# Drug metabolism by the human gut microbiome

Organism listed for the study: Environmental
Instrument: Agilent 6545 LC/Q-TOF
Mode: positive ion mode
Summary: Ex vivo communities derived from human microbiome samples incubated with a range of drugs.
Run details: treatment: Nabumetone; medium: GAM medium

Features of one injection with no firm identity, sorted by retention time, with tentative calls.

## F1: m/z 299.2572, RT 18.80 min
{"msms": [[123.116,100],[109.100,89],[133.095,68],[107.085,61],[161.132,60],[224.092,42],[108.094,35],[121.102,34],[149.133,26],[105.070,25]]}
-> Ion formula probably C18H35O3+. Estimated probability 0.83.

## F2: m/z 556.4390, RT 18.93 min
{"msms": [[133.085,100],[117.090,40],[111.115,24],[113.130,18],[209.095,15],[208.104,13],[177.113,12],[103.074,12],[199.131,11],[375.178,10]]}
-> Likely formula C28H58O9 ([M+NH4]+, ion C28H62NO9+). Estimated probability 0.78.
Ranked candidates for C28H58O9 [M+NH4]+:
  Octaethylene glycol monododecyl ether, CCCCCCCCCCCCOCCOCCOCCOCCOCCOCCOCCOCCO, p=0.47
  none of these, p=0.53

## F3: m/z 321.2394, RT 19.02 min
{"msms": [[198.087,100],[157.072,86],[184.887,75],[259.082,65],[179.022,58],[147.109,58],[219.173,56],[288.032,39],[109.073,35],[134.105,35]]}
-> The ion is C18H34NaO3+. This ion alone may not settle the call. Some main peaks are unassigned, so the spectrum may be mixed.

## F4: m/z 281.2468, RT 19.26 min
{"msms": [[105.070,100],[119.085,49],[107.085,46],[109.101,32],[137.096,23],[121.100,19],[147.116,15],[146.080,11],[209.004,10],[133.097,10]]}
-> Likely formula C18H32O2 ([M+H]+, ion C18H33O2+). Estimated probability 0.71.

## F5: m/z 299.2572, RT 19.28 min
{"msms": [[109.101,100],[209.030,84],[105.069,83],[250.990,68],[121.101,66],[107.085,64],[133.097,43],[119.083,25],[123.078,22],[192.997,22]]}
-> Likely formula C18H34O3 ([M+H]+, ion C18H35O3+).

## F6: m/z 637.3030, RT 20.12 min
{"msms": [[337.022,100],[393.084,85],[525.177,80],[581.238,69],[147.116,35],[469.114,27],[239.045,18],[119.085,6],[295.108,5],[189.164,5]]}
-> Neutral losses: C4H8 to 581.238. Fragments: 581.238 C29H43O8P2+, 525.177 C25H35O8P2+, 469.114 C21H27O8P2+, 393.084 C15H23O8P2+, 147.116 C11H15+, 119.085 C9H11+. Ion formula probably C33H51O8P2+. Likely class: Organic phosphoric acids and derivatives. Estimated probability 0.63.
Ranked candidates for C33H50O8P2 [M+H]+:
  CC(C)(C)c1ccc(OP2(=O)OCC3(CO2)COP(=O)(Oc2ccc(C(C)(C)C)cc2C(C)(C)C)OC3)c(C(C)(C)C)c1, p=0.32
  none of these, p=0.68

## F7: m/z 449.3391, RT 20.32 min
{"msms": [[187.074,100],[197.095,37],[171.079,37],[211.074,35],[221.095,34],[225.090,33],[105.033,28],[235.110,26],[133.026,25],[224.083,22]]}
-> Likely formula C31H44O2 ([M+H]+, ion C31H45O2+). Estimated probability 0.75.
Ranked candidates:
  Phytonadione epoxide, (E,2S,3R)-, CC(=CCC12OC1(C)C(=O)c1ccccc1C2=O)CCCC(C)CCCC(C)CCCC(C)C as [M+H-H2O]+, p=0.09
  CC(C=CCC(C)CCCC(C)CCCC(C)C)=CC=C1C(=O)c2ccccc2C(=O)C1C as [M+H]+ (in silico), p=0.06
  C#CC(C)(CCCC(C)CCCC(C)CCCC(C)C)C1=C(C)C(=O)c2ccccc2C1=O as [M+H]+, p=0.03
  none of these, p=0.82

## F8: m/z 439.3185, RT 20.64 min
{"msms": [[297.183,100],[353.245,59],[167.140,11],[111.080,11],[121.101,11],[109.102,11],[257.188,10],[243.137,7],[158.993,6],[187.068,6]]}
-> Ion formula probably C29H43O3+. A better scan would help confirm this. Estimated probability 0.60.

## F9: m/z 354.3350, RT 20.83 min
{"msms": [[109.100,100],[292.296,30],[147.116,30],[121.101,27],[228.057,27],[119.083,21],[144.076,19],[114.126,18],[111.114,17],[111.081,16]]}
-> Ion formula probably C22H44NO2+. Estimated probability 0.64.

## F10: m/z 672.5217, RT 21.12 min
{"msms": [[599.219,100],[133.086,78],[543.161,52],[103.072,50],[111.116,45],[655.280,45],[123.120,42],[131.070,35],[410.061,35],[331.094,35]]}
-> Ion formula probably C34H74NO11+. The call may need more than this one scan. Some main peaks are unassigned, so the spectrum may be mixed.

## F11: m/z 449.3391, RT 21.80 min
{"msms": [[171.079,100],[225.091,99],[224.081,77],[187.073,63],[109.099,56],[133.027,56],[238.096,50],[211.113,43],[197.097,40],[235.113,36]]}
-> Main product ions: 225.091 C15H13O2+, 187.073 C12H11O2+, 171.079 C12H11O+. Likely formula C31H44O2 ([M+H]+, ion C31H45O2+). Estimated probability 0.74.
Ranked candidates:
  CC(=CCC1=C(C)C(=O)c2ccccc2C1=O)CCC=C(C)CCCC(C)CCCC(C)C as [M+H]+, p=0.27
  Phytonadione epoxide, (E,2S,3R)-, CC(=CCC12OC1(C)C(=O)c1ccccc1C2=O)CCCC(C)CCCC(C)CCCC(C)C as [M+H-H2O]+, p=0.09
  none of these, p=0.64

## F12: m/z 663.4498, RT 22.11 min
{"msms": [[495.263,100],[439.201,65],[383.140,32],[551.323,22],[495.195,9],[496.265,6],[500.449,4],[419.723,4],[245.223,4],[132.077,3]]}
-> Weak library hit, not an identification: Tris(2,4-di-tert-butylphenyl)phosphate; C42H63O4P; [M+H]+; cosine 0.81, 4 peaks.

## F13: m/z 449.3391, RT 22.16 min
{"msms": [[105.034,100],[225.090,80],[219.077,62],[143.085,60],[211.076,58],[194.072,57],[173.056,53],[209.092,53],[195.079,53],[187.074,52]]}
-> Ion formula probably C31H45O2+. A better scan would help confirm this. Estimated probability 0.81.
Ranked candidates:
  Phytonadione epoxide, (E,2S,3R)-, CC(=CCC12OC1(C)C(=O)c1ccccc1C2=O)CCCC(C)CCCC(C)CCCC(C)C as [M+H-H2O]+, p=0.07
  CC(C=CCC(C)CCCC(C)CCCC(C)C)=CC=C1C(=O)c2ccccc2C(=O)C1C as [M+H]+ (in silico), p=0.04
  none of these, p=0.89

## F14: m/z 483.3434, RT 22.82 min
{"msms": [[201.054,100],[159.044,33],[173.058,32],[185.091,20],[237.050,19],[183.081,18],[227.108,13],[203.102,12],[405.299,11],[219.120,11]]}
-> Ion formula probably C31H47O4+. A better scan would help confirm this. Estimated probability 0.75.

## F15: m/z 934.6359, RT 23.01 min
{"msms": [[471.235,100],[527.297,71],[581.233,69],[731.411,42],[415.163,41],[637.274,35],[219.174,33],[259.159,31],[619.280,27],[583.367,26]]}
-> Probably PI 40:3, C49H89O13P, as [M+NH4]+. Estimated probability 0.75.

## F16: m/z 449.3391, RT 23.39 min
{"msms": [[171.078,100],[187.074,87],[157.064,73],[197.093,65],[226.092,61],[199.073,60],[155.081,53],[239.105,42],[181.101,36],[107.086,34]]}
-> Ion formula probably C31H45O2+. A better scan would help confirm this. Some main peaks are unassigned, so the spectrum may be mixed.

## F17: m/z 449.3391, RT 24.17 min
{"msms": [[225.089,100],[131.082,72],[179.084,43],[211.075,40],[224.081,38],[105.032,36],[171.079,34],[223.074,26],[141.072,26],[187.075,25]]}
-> Ion formula probably C31H45O2+. A better scan would help confirm this. Estimated probability 0.62.
